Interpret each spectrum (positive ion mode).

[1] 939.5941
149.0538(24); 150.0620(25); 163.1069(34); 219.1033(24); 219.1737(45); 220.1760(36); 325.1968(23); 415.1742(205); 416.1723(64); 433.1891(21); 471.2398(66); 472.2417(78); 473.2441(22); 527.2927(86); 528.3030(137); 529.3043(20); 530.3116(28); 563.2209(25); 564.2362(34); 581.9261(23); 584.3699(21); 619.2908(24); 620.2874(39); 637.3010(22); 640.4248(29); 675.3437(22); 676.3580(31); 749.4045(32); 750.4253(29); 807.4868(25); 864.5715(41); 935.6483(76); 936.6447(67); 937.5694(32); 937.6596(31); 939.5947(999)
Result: Tentatively CC(C)(C)c1cc(CCC(=O)OCC(CO)(COC(=O)CCc2cc(C(C)(C)C)c(O)c(C(C)(C)C)c2)COC(=O)CCc2cc(C(C)(C)C)c(O)c(C(C)(C)C)c2)cc(C(C)(C)C)c1O or a related isomer (C56H84O10, [M+Na]+). A better scan would help confirm this. Retention time: 10.1 min.
Peak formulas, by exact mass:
  939.5947 = C56H84NaO10+ (precursor)
  750.4253 = C42H63NaO10+•
  637.3010 = C36H45O10+
  619.2908 = C36H43O9+
  584.3699 = C35H52O7+•
  564.2362 = C32H36O9+•
  563.2209 = C30H36NaO9+
  530.3116 = C36H43NaO2+•
  528.3030 = C29H45NaO7+•
  415.1742 = C23H27O7+
  325.1968 = C16H30NaO5+
  219.1737 = C15H23O+
Chance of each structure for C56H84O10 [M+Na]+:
  CC(C)(C)c1cc(CCC(=O)OCC(CO)(COC(=O)CCc2cc(C(C)(C)C)c(O)c(C(C)(C)C)c2)COC(=O)CCc2cc(C(C)(C)C)c(O)c(C(C)(C)C)c2)cc(C(C)(C)C)c1O (0.31)
  COCC(COC(=O)CCc1cc(C(C)C)c(O)c(C(C)(C)C)c1)(COC(=O)CCc1cc(C(C)(C)C)c(O)c(C(C)(C)C)c1)COC(=O)CCc1cc(C(C)(C)C)c(O)c(C(C)(C)C)c1 (0.05)
  other (0.64)

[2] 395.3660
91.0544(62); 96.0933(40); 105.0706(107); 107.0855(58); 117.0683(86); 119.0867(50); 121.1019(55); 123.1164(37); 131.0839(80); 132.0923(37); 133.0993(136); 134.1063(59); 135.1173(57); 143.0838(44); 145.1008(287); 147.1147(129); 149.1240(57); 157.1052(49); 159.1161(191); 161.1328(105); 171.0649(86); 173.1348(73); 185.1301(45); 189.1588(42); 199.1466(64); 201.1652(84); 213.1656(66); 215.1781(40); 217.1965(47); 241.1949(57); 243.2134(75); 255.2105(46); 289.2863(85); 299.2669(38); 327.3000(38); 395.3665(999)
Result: Tentative composition C29H47+. A better scan would help confirm this. Retention time: 9.4 min.

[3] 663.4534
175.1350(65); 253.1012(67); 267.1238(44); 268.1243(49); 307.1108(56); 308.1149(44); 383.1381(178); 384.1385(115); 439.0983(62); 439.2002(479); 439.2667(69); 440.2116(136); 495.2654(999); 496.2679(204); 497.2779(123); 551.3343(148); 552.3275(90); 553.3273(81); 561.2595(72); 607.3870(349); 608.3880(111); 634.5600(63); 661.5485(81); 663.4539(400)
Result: [M+H]+ of C42H63O4P, probably Tris(2,4-di-tert-butylphenyl)phosphate, CC(C)(C)c1ccc(OP(=O)(Oc2ccc(C(C)(C)C)cc2C(C)(C)C)Oc2ccc(C(C)(C)C)cc2C(C)(C)C)c(C(C)(C)C)c1. Class: Organic phosphoric acids and derivatives. Retention time: 11.7 min.
Peak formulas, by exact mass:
  663.4539 = C42H64O4P+ (precursor)
  607.3870 = C38H56O4P+ (loss of C4H8)
  497.2779 = C30H42O4P+
  495.2654 = C30H40O4P+
  440.2116 = C26H33O4P+•
  439.2002 = C26H32O4P+
  383.1381 = C22H24O4P+
  307.1108 = C23H15O+
  253.1012 = C20H13+
Chance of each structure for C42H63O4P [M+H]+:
  Tris(2,4-di-tert-butylphenyl)phosphate, CC(C)(C)c1ccc(OP(=O)(Oc2ccc(C(C)(C)C)cc2C(C)(C)C)Oc2ccc(C(C)(C)C)cc2C(C)(C)C)c(C(C)(C)C)c1 (0.79)
  other (0.21)

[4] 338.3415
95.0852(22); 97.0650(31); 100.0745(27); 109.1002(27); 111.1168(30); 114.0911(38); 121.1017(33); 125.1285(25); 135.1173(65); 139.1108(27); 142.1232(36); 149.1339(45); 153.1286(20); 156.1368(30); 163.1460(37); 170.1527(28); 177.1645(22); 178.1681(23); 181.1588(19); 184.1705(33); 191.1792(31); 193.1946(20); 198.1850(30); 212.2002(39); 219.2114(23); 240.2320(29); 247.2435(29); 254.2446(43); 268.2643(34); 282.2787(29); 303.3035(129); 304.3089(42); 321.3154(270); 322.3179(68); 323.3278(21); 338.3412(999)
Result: Likely the lipid FA 22:1 amide (C22H43NO, [M+H]+). A better scan would help confirm this. Retention time: 9.4 min.
Peak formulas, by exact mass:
  338.3412 = C22H44NO+ (precursor)
  321.3154 = C22H41O+ (loss of NH3)
  303.3035 = C22H39+ (loss of H2O + NH3)
  282.2787 = C18H36NO+ (loss of C4H8)
  240.2320 = C15H30NO+ (loss of C7H14)
  212.2002 = C13H26NO+
  198.1850 = C12H24NO+
  193.1946 = C14H25+
  181.1588 = C12H21O+
  170.1527 = C10H20NO+
  156.1368 = C9H18NO+
  139.1108 = C9H15O+
  135.1173 = C10H15+
  121.1017 = C9H13+
  114.0911 = C6H12NO+
  111.1168 = C8H15+
  109.1002 = C8H13+
  100.0745 = C5H10NO+
  97.0650 = C6H9O+
  95.0852 = C7H11+

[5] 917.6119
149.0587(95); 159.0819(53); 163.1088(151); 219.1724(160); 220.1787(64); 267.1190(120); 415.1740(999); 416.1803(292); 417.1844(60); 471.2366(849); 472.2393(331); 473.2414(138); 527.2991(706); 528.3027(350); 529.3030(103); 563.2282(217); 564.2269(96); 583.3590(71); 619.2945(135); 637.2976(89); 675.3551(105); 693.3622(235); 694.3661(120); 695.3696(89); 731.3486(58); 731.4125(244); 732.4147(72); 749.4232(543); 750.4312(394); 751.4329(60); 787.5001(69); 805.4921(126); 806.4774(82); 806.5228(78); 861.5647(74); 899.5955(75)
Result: [M+H]+ of C56H84O10; best candidate, uncertain: CC(C)(C)c1cc(CCC(=O)OCC(CO)(COC(=O)CCc2cc(C(C)(C)C)c(O)c(C(C)(C)C)c2)COC(=O)CCc2cc(C(C)(C)C)c(O)c(C(C)(C)C)c2)cc(C(C)(C)C)c1O. Retention time: 10.1 min.
Peak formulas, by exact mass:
  899.5955 = C56H83O9+ (loss of H2O)
  750.4312 = C44H62O10+•
  749.4232 = C44H61O10+
  731.4125 = C44H59O9+
  694.3661 = C40H54O10+•
  693.3622 = C40H53O10+
  637.2976 = C36H45O10+
  583.3590 = C35H51O7+
  563.2282 = C32H35O9+
  527.2991 = C31H43O7+
  471.2366 = C27H35O7+
  415.1740 = C23H27O7+
  149.0587 = C9H9O2+
Chance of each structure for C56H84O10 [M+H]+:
  CC(C)(C)c1cc(CCC(=O)OCC(CO)(COC(=O)CCc2cc(C(C)(C)C)c(O)c(C(C)(C)C)c2)COC(=O)CCc2cc(C(C)(C)C)c(O)c(C(C)(C)C)c2)cc(C(C)(C)C)c1O (0.65)
  other (0.35)

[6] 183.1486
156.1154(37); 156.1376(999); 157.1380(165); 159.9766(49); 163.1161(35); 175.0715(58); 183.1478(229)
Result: C10H19N2O+; most likely C10H18N2O as [M+H]+. No structure assigned. Retention time: 2.9 min.
Peak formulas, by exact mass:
  183.1478 = C10H19N2O+ (precursor)
  156.1376 = C9H18NO+ (loss of HCN)

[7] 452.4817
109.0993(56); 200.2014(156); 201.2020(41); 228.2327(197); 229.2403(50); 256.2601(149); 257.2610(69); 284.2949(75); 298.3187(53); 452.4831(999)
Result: The ion is C30H62NO+. A better scan would help confirm this. Retention time: 12.1 min.

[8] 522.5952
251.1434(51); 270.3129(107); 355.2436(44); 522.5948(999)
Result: The ion is C36H76N+. Retention time: 11.8 min.

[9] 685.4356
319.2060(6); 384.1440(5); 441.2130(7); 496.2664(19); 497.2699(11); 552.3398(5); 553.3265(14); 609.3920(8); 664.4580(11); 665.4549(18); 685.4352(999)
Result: Tentative composition C42H63NaO4P+. This ion alone may not settle the call. Retention time: 11.7 min.

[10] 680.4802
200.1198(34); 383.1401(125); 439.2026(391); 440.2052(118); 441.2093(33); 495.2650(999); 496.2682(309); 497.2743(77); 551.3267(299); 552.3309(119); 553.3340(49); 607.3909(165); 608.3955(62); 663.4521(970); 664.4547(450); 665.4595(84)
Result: [M+NH4]+ of C42H63O4P, probably Tris(2,4-di-tert-butylphenyl)phosphate, CC(C)(C)c1ccc(OP(=O)(Oc2ccc(C(C)(C)C)cc2C(C)(C)C)Oc2ccc(C(C)(C)C)cc2C(C)(C)C)c(C(C)(C)C)c1. Class: Organic phosphoric acids and derivatives. Retention time: 11.7 min.
Peak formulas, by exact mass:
  663.4521 = C42H64O4P+ (loss of NH3)
  607.3909 = C38H56O4P+ (loss of C4H11N)
  551.3267 = C34H48O4P+
  495.2650 = C30H40O4P+
  439.2026 = C26H32O4P+
  383.1401 = C22H24O4P+
Chance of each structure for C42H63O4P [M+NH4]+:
  Tris(2,4-di-tert-butylphenyl)phosphate, CC(C)(C)c1ccc(OP(=O)(Oc2ccc(C(C)(C)C)cc2C(C)(C)C)Oc2ccc(C(C)(C)C)cc2C(C)(C)C)c(C(C)(C)C)c1 (0.78)
  other (0.22)

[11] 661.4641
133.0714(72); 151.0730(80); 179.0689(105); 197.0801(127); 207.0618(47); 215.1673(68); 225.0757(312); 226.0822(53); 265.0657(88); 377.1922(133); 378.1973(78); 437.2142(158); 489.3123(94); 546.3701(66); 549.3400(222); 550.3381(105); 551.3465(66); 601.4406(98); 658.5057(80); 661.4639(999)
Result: C37H66NaO8+; most likely C37H66O8 as [M+Na]+. No structure assigned. A better scan would help confirm this. Retention time: 10.9 min.
Peak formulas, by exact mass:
  661.4639 = C37H66NaO8+ (precursor)
  601.4406 = C35H62NaO6+ (loss of C2H4O2)
  549.3400 = C29H50NaO8+
  437.2142 = C21H34NaO8+
  377.1922 = C19H30NaO6+
  226.0822 = C11H14O5+•
  225.0757 = C11H13O5+
  207.0618 = C9H12NaO4+
  197.0801 = C10H13O4+
  179.0689 = C10H11O3+
  151.0730 = C7H12NaO2+

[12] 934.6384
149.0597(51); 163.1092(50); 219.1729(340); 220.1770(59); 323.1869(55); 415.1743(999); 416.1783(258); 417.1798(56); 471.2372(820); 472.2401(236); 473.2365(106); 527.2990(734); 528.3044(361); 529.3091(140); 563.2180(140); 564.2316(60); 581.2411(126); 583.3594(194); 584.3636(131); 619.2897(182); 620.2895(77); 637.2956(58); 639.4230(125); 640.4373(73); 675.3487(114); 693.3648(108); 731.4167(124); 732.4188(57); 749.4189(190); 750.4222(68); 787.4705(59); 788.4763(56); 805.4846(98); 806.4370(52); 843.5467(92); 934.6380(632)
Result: Tentatively CC(C)(C)c1cc(CCC(=O)OCC(CO)(COC(=O)CCc2cc(C(C)(C)C)c(O)c(C(C)(C)C)c2)COC(=O)CCc2cc(C(C)(C)C)c(O)c(C(C)(C)C)c2)cc(C(C)(C)C)c1O or a related isomer (C56H84O10, [M+NH4]+). This ion alone may not settle the call. Retention time: 10.1 min.
Peak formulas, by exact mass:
  934.6380 = C56H88NO10+ (precursor)
  805.4846 = C48H69O10+
  693.3648 = C40H53O10+
  639.4230 = C39H59O7+
  637.2956 = C36H45O10+
  583.3594 = C35H51O7+
  527.2990 = C31H43O7+
  473.2365 = C23H37O10+
  471.2372 = C27H35O7+
  415.1743 = C23H27O7+
  219.1729 = C15H23O+
  149.0597 = C9H9O2+

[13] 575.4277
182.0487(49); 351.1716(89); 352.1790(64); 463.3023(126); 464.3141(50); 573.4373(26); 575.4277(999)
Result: Tentative composition C33H60NaO6+. A better scan would help confirm this. Retention time: 11.1 min.

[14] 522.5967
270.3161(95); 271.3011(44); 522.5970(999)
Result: The ion is C36H76N+. A better scan would help confirm this. Retention time: 12.4 min.
Peak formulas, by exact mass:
  522.5970 = C36H76N+ (precursor)
  270.3161 = C18H40N+

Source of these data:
Source: Alcyonacea (coral)
Instrument: maXis 4G
Preparation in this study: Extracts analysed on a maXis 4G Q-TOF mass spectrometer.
Sample: method: maXis 4G, LC-MS/MS; material: coral extract
Dataset: SIO coral
